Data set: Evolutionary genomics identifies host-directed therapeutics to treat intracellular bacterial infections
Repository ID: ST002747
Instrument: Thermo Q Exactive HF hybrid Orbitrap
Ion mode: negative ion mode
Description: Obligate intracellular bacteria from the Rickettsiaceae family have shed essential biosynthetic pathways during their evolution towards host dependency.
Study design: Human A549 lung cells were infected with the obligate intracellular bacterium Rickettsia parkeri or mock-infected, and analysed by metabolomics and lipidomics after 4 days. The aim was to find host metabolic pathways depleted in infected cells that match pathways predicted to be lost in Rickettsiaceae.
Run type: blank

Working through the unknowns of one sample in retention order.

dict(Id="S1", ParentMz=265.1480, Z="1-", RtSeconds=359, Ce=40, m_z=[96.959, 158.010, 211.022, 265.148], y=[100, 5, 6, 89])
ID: Best ion formula, uncertain: C12H25O4S-.

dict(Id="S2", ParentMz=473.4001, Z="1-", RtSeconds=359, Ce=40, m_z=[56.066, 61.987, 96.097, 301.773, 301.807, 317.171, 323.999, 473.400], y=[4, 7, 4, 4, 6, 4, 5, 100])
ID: Best ion formula, uncertain: C31H53O3-. This scan alone may not settle the call.

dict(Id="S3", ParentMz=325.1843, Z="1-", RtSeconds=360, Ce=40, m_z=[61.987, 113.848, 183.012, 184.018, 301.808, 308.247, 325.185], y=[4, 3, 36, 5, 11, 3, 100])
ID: Best ion formula, uncertain: C18H29O3S-. (p = 0.82).
Annotated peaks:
- m/z 183.012 C8H7O3S- (loss of C10H22)
- m/z 325.185 precursor

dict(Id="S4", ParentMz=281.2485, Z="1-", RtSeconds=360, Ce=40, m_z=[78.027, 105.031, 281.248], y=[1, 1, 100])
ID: Best ion formula, uncertain: C18H33O2-. This scan alone may not settle the call.

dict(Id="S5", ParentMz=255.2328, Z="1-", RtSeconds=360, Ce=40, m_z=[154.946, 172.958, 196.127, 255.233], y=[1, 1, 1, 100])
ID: Best ion formula, uncertain: C16H31O2-.

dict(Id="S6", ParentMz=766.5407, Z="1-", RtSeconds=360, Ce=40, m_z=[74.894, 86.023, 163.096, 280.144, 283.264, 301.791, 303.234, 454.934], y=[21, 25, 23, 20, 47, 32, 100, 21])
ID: Best ion formula, uncertain: C43H77NO8P-. (p = 0.69).
Annotated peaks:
- m/z 283.264 C18H35O2-
- m/z 303.234 C20H31O2-

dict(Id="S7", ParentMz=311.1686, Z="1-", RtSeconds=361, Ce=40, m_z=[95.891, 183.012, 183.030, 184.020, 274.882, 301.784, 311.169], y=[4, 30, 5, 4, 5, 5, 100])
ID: Best ion formula, uncertain: C17H27O3S-. (p = 0.74).
Annotated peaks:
- m/z 183.012 C8H7O3S- (loss of C9H20)
- m/z 184.020 C8H8O3S-•
- m/z 311.169 precursor
Ranked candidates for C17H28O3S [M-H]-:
- 0.22 4-undecan-3-ylbenzenesulfonic acid, CCCCCCCCC(CC)c1ccc(S(=O)(=O)O)cc1
- 0.14 C11-LAS, CCCCCCC(CCCC)c1ccc(S(=O)(=O)O)cc1
- 0.10 4-undecylbenzenesulfonic acid, CCCCCCCCCCCc1ccc(S(=O)(=O)O)cc1
- 0.04 4-undecan-2-ylbenzenesulfonic acid, CCCCCCCCCC(C)c1ccc(S(=O)(=O)O)cc1
- 0.50 other

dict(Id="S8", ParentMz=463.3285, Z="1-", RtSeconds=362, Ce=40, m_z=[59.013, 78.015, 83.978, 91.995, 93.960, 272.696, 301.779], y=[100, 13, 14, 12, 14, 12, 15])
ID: Best ion formula, uncertain: C24H47O8-. This scan alone may not settle the call.

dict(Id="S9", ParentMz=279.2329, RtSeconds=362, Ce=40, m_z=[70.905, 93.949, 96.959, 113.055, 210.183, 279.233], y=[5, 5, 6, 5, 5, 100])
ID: Best ion formula, uncertain: C18H31O2-.

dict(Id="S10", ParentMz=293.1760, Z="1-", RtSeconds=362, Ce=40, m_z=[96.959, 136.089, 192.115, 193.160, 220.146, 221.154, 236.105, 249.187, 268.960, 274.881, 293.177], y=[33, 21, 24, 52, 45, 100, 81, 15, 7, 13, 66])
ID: Neutral losses: CO2 to 249.187. Candidate ion formulas, none certain: C17H25O4- (56% of fragment height). Under C17H25O4-: main product ions: 221.154 C14H21O2-, 193.160 C13H21O-. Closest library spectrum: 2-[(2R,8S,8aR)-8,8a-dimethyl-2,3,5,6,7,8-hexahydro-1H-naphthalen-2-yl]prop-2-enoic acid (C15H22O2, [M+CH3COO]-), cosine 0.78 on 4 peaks; too weak to name it.

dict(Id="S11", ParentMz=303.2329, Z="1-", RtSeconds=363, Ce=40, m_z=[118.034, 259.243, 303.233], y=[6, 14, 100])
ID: Ion C20H31O2-, likely [M-H]- of C20H32O2; structure open. This scan alone may not settle the call. (p = 0.83).
Annotated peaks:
- m/z 259.243 C19H31- (loss of CO2)
- m/z 303.233 precursor

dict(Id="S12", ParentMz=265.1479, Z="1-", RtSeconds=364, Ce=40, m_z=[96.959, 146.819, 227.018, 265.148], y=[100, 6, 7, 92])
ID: Best ion formula, uncertain: C12H25O4S-. This scan alone may not settle the call.

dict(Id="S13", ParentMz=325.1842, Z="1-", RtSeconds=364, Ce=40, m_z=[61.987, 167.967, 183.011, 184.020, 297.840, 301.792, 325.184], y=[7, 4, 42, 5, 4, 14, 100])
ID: Best ion formula, uncertain: C18H29O3S-.

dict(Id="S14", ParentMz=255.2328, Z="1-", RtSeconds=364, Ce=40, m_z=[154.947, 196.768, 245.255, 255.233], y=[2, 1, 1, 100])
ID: Best ion formula, uncertain: C16H31O2-.

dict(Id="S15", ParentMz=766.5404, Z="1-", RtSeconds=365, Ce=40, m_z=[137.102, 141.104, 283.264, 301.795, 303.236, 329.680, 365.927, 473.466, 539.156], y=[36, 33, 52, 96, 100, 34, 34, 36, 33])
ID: Best ion formula, uncertain: C43H77NO8P-. Some main peaks are unassigned, so the spectrum may be mixed.

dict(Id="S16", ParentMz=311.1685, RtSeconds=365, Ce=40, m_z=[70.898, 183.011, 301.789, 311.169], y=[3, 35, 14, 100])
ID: Ion C17H27O3S-, likely [M-H]- of C17H28O3S; structure open. (p = 0.71).
Annotated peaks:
- m/z 183.011 C8H7O3S- (loss of C9H20)
- m/z 311.169 precursor
Ranked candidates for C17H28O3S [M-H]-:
- 0.18 C11-LAS, CCCCCCC(CCCC)c1ccc(S(=O)(=O)O)cc1
- 0.10 4-undecan-3-ylbenzenesulfonic acid, CCCCCCCCC(CC)c1ccc(S(=O)(=O)O)cc1
- 0.05 4-undecylbenzenesulfonic acid, CCCCCCCCCCCc1ccc(S(=O)(=O)O)cc1
- 0.67 other

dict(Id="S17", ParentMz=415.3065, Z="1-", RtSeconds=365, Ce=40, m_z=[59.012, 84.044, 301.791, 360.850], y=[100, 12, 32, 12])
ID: Best ion formula, uncertain: C23H43O6-.

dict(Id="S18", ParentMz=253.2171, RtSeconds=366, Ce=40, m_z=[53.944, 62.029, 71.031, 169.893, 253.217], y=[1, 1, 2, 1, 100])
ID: Best ion formula, uncertain: C16H29O2-.

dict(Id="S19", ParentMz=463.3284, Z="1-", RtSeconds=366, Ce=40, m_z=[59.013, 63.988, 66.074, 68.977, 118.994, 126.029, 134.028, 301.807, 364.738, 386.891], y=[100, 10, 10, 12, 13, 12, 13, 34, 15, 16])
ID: Best ion formula, uncertain: C24H47O8-. This scan alone may not settle the call. Some main peaks are unassigned, so the spectrum may be mixed.

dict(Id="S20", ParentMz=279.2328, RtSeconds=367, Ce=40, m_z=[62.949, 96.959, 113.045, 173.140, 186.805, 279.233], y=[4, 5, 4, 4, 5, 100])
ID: Best ion formula, uncertain: C18H31O2-.

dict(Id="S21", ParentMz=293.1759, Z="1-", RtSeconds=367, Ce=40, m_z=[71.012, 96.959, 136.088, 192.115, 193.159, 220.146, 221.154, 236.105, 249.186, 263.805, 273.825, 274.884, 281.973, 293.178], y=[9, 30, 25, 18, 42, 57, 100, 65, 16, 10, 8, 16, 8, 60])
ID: Best ion formula, uncertain: C17H25O4-. The call may need more than this one scan. (p = 0.83).
Annotated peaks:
- m/z 136.088 C9H12O-•
- m/z 192.115 C12H16O2-•
- m/z 193.159 C13H21O- (loss of C4H4O3)
- m/z 220.146 C14H20O2-•
- m/z 236.105 C13H16O4-•
- m/z 249.186 C16H25O2- (loss of CO2)
- m/z 293.178 precursor

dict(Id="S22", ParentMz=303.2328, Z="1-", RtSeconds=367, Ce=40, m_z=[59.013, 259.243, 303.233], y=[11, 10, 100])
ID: The ion is C20H31O2-. This scan alone may not settle the call.

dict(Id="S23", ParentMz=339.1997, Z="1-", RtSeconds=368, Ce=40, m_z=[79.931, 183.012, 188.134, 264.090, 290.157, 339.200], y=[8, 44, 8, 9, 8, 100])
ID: Candidate ion formulas, none certain: C19H31O3S- (37% of fragment height). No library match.

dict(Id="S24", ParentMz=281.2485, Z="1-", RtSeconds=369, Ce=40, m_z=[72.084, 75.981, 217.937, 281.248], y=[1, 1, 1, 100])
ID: Best ion formula, uncertain: C18H33O2-.

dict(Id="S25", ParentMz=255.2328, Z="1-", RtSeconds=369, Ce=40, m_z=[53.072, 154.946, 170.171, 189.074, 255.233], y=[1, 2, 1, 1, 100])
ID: Best ion formula, uncertain: C16H31O2-.

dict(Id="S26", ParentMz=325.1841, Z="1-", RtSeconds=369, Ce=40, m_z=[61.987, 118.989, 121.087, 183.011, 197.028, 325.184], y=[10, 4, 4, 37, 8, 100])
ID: Best ion formula, uncertain: C18H29O3S-.

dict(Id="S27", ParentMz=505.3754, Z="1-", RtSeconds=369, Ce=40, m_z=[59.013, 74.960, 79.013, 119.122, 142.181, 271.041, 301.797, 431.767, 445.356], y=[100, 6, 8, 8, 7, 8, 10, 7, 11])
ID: Candidate ion formulas, none certain: C28H49N4O4- (41% of fragment height). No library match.

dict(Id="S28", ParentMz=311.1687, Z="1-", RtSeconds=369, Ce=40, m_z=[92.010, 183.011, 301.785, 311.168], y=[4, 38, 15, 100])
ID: [M-H]- of C17H28O3S; probably C11-LAS, CCCCCCC(CCCC)c1ccc(S(=O)(=O)O)cc1 or a near isomer. (p = 0.72).
Annotated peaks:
- m/z 183.011 C8H7O3S- (loss of C9H20)
- m/z 311.168 precursor
Ranked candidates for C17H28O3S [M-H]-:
- 0.28 C11-LAS, CCCCCCC(CCCC)c1ccc(S(=O)(=O)O)cc1
- 0.14 4-undecan-3-ylbenzenesulfonic acid, CCCCCCCCC(CC)c1ccc(S(=O)(=O)O)cc1
- 0.05 4-undecylbenzenesulfonic acid, CCCCCCCCCCCc1ccc(S(=O)(=O)O)cc1
- 0.53 other

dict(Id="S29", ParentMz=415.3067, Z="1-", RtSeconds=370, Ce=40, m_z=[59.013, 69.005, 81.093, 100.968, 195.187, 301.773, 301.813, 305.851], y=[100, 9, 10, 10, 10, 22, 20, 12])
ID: Best ion formula, uncertain: C23H43O6-. This scan alone may not settle the call.
